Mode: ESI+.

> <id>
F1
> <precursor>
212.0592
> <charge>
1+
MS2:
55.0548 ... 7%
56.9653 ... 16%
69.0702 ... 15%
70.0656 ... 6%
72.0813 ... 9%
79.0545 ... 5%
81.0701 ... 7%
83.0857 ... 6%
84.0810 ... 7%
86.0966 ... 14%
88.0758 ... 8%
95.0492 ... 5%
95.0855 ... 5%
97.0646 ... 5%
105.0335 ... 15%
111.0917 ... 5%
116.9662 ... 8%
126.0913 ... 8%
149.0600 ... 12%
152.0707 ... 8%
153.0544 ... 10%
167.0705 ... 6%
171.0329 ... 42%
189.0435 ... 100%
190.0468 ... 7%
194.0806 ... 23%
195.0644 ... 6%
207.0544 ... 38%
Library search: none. Formula: undetermined. Small ions: 86.0966 C5H12N+, 72.0813 C4H10N+, 69.0702 C5H9+. Elutes at 0.8 min.

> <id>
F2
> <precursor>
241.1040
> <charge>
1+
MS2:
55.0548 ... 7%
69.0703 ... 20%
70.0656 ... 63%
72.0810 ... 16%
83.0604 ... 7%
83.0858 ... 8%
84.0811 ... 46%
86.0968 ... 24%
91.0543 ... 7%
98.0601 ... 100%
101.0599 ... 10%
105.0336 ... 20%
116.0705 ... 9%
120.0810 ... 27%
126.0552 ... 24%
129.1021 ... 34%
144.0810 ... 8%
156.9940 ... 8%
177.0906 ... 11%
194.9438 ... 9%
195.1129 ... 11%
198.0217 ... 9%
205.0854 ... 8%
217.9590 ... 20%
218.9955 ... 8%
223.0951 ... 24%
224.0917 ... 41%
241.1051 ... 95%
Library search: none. Formula: undetermined. Small ions: 116.0705 C5H10NO2+, 83.0858 C6H11+, 69.0703 C5H9+. Elutes at 0.9 min.

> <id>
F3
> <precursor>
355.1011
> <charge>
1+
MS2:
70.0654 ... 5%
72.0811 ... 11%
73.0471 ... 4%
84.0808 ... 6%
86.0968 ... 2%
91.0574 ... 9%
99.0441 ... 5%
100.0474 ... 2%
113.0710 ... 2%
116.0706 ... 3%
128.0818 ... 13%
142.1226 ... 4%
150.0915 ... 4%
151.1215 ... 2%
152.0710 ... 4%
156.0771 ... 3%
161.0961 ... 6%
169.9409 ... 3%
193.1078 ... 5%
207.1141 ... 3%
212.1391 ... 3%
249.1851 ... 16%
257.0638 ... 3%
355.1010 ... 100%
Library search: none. Formula: undetermined. Small ions: 84.0808 C5H10N+, 72.0811 C4H10N+, 70.0654 C4H8N+. Commonly read as 84.0808 (lysine or pipecolate immonium), 70.0654 (proline immonium), though other structures fit. Elutes at 0.9 min.

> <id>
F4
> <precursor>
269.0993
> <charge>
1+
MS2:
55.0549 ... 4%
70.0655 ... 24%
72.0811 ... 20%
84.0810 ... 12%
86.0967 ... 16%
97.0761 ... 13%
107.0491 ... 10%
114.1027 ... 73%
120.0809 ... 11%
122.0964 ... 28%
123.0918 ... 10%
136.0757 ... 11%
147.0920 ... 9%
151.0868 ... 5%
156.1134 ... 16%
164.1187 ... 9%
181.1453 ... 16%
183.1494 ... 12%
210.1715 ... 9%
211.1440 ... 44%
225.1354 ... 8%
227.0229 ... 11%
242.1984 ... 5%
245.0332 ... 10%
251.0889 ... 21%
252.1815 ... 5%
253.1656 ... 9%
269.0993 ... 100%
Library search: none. Formula: undetermined. Neutral losses: H2O to 251.0889. Small ions: 122.0964 C8H12N+, 72.0811 C4H10N+, 70.0655 C4H8N+. Commonly read as 70.0655 (proline immonium), though other structures fit. Elutes at 0.9 min.

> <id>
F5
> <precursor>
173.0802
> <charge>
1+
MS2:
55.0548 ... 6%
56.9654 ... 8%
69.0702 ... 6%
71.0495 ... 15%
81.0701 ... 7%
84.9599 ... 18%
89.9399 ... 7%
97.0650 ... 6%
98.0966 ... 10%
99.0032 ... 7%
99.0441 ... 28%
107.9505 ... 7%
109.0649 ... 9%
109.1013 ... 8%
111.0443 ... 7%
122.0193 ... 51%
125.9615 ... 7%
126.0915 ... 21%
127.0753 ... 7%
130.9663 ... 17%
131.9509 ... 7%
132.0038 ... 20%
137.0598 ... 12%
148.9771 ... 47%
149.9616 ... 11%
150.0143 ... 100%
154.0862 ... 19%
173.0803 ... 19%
Ion formula probably C8H13O4+. A better scan would help confirm this. Much of the strong signal is not assigned to this ion. Elutes at 0.9 min.

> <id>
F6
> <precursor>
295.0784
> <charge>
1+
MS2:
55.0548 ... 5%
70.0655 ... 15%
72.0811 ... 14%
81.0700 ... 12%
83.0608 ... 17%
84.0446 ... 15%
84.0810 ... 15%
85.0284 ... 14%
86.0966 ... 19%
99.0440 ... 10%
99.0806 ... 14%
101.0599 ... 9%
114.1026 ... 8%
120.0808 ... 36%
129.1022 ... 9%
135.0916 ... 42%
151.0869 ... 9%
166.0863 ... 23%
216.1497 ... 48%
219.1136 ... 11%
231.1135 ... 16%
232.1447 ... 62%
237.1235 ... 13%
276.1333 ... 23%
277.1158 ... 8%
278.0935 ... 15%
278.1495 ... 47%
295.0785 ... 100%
Ion formula probably C10H19N2O4S2+. The call may need more than this one scan. Elutes at 0.9 min.
Candidates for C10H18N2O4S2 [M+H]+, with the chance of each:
  CCC(C)C1=NC(C(=O)NCCS(=O)(=O)O)CS1 0.26
  something else 0.74

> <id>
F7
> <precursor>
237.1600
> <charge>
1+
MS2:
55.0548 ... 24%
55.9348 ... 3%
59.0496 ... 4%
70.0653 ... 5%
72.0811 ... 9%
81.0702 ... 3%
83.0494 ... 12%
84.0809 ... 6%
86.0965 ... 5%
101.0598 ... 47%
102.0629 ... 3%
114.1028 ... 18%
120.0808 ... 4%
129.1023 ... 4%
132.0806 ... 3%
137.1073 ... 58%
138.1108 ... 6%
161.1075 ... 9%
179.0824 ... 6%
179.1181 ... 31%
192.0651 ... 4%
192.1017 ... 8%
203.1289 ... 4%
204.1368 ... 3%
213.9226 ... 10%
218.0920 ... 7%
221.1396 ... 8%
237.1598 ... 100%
Ion C13H21N2O2+, likely [M+H]+ of C13H20N2O2; structure open. Elutes at 0.9 min.

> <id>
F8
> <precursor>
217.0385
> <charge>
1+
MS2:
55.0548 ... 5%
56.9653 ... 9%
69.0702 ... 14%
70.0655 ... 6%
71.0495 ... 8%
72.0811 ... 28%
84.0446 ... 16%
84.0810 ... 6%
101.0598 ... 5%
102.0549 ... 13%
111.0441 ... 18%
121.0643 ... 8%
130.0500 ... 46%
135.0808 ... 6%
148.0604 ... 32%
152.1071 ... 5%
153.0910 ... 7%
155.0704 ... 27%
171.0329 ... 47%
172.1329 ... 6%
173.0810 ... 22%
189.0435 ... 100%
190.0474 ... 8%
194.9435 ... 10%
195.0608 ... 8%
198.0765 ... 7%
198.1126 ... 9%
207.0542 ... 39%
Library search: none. Ranked ion formulas (unconfirmed): C8H10ClN2O3+ 0.14. Neutral losses: CO to 189.0435, CH2O2 to 171.0329. Small ions: 130.0500 C5H8NO3+, 84.0446 C4H6NO+, 69.0702 C5H9+. Commonly read as 84.0446 (glutamate or glutamine fragment), though other structures fit. Elutes at 0.8 min.

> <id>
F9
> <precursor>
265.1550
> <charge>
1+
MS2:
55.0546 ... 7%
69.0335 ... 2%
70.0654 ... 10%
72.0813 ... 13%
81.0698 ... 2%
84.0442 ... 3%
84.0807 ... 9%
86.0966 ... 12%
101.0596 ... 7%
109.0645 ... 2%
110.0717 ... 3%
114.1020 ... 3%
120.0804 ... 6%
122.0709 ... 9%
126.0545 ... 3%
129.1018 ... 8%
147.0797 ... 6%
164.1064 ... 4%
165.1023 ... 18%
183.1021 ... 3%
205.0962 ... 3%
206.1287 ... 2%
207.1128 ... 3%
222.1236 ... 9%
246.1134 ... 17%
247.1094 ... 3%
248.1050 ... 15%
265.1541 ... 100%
Ion formula probably C14H21N2O3+. A better scan would help confirm this. Elutes at 0.9 min.

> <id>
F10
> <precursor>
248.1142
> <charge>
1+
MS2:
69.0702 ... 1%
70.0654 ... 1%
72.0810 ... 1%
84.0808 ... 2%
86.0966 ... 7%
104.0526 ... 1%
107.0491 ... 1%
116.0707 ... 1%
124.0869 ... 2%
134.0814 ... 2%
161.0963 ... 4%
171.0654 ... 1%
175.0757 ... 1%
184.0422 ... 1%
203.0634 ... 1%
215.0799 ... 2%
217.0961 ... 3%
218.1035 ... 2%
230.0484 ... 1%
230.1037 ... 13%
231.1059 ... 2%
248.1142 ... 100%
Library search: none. Formula: undetermined. Neutral losses: H2O to 230.1037, CH2O to 218.1035, C6H8O6 to 72.0810. Small ions: 134.0814 C5H12NO3+, 86.0966 C5H12N+, 84.0808 C5H10N+. Commonly read as 86.0966 (leucine or isoleucine immonium), though other structures fit. Elutes at 0.9 min.

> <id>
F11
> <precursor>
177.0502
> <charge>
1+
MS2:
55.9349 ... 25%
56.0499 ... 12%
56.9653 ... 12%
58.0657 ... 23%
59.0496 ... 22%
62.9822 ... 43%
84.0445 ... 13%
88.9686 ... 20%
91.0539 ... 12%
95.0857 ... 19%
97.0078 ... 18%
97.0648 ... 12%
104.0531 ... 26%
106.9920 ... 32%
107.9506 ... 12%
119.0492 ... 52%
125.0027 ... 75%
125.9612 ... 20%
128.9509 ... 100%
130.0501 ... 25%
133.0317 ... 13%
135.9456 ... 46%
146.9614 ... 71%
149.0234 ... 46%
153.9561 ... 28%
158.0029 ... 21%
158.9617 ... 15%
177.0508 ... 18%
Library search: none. Formula: undetermined. Small ions: 130.0501 C5H8NO3+, 91.0539 C7H7+. Elutes at 0.8 min.

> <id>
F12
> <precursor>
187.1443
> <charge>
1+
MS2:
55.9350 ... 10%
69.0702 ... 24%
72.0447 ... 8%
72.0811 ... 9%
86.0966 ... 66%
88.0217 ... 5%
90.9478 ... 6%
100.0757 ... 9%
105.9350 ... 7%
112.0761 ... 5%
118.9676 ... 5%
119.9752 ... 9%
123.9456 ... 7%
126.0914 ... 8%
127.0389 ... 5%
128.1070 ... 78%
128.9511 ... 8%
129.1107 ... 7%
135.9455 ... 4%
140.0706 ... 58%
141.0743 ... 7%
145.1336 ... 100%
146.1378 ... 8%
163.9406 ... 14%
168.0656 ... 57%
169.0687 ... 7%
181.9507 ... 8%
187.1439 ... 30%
Tentatively N-(5-acetamidopentyl)acetamide, CC(=O)NCCCCCNC(C)=O or a related isomer (C9H18N2O2, [M+H]+). Elutes at 0.8 min.
Candidates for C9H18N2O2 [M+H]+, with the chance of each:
  N-(5-acetamidopentyl)acetamide, CC(=O)NCCCCCNC(C)=O 0.48
  something else 0.52

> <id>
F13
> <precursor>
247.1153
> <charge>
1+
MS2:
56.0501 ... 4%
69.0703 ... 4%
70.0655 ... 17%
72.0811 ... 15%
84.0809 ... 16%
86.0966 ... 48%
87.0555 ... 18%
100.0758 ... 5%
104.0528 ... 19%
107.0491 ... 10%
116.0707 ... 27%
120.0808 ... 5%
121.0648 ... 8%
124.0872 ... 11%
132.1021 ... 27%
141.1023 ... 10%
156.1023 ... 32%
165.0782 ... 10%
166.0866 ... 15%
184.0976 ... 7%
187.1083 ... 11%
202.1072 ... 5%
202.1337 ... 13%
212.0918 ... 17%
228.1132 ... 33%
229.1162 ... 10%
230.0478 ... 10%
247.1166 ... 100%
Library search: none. Formula: undetermined. Small ions: 156.1023 C8H14NO2+, 116.0707 C5H10NO2+, 86.0966 C5H12N+. Commonly read as 86.0966 (leucine or isoleucine immonium), though other structures fit. Elutes at 0.8 min.

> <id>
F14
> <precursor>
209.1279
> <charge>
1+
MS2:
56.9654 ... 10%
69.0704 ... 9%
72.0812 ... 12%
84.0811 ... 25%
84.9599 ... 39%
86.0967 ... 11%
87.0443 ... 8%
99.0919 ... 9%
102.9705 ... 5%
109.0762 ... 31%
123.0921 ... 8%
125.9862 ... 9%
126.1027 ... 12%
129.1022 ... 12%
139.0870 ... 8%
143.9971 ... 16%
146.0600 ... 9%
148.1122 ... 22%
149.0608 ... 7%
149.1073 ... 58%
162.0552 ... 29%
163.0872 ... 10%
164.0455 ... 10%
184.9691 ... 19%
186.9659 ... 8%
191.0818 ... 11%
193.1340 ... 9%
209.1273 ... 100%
Ion formula probably C11H17N2O2+. A better scan would help confirm this. Elutes at 0.8 min.

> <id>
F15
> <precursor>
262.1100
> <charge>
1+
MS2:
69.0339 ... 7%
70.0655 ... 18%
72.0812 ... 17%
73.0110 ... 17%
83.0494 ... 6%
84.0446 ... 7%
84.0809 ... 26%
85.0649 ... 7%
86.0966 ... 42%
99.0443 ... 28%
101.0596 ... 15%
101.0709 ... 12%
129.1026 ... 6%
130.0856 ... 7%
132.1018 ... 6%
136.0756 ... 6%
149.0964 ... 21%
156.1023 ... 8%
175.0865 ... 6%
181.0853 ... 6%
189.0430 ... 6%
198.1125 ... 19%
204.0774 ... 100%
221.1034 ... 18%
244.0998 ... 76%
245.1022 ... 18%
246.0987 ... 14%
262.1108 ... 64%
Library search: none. Formula: undetermined. Neutral losses: H2O to 244.0998. Small ions: 86.0966 C5H12N+, 84.0809 C5H10N+, 70.0655 C4H8N+. Commonly read as 86.0966 (leucine or isoleucine immonium), 84.0809 (lysine or pipecolate immonium), 70.0655 (proline immonium), though other structures fit. Elutes at 0.9 min.

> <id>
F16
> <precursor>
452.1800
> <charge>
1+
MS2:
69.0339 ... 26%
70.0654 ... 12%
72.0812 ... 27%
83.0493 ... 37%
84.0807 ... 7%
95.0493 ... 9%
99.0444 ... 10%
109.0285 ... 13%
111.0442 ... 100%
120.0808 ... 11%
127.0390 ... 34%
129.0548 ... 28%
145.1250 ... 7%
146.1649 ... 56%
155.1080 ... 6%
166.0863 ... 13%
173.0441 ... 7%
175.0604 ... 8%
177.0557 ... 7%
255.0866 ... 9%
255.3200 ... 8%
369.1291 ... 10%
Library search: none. Formula: undetermined. Small ions: 146.1649 C7H20N3+, 72.0812 C4H10N+, 69.0339 C4H5O+. Elutes at 0.9 min.

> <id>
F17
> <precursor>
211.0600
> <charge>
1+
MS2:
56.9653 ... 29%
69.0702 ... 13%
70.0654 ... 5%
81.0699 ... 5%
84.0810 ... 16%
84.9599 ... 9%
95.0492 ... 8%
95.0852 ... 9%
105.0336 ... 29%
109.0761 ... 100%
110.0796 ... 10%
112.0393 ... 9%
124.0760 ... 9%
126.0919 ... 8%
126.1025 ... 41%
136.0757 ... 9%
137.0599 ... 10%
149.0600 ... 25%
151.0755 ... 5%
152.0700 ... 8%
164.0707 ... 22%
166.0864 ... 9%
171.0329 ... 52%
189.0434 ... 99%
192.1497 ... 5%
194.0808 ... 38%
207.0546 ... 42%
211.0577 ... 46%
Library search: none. Formula: undetermined. Small ions: 81.0699 C6H9+, 69.0702 C5H9+. Elutes at 0.9 min.

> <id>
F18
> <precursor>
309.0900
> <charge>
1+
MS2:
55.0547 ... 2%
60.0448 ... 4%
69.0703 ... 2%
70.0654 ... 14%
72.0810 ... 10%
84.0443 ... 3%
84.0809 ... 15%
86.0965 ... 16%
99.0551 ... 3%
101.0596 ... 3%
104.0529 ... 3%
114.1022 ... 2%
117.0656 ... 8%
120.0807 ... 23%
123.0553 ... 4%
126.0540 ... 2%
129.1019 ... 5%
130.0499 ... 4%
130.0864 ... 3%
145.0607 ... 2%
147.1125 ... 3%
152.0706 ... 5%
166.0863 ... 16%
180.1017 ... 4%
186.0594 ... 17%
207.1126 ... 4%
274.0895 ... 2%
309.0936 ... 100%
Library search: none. Ranked ion formulas (unconfirmed): C14H17N2O4S+ 0.44. Small ions: 120.0807 C8H10N+, 86.0965 C5H12N+, 84.0809 C5H10N+. Commonly read as 120.0807 (phenylalanine immonium), 86.0965 (leucine or isoleucine immonium), 84.0809 (lysine or pipecolate immonium), though other structures fit. Elutes at 0.9 min.

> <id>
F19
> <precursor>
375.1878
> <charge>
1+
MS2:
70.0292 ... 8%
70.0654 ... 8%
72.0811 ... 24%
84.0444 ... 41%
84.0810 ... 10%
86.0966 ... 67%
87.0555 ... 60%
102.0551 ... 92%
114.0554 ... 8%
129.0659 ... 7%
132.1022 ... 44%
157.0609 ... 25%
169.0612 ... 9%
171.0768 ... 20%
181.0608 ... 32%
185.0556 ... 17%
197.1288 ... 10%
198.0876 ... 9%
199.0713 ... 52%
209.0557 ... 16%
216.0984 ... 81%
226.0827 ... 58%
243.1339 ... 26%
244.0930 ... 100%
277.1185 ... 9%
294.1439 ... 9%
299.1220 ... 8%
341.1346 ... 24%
Fragments: 244.0930 C9H14N3O5+, 102.0551 C4H8NO2+. Tentatively Asn-Glu-Ile, CCC(C)C(NC(=O)C(CCC(=O)O)NC(=O)C(N)CC(N)=O)C(=O)O or a related isomer (C15H26N4O7, [M+H]+). Elutes at 0.9 min.
Candidates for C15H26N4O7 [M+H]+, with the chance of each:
  Asn-Glu-Ile, CCC(C)C(NC(=O)C(CCC(=O)O)NC(=O)C(N)CC(N)=O)C(=O)O 0.34
  Asn-Glu-Leu, CC(C)CC(NC(=O)C(CCC(=O)O)NC(=O)C(N)CC(N)=O)C(=O)O 0.03
  something else 0.63

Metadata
Sample origin: Rattus norvegicus
Mass spectrometer: Q Exactive
Sample: material: feces
Project: ONR RatStudy
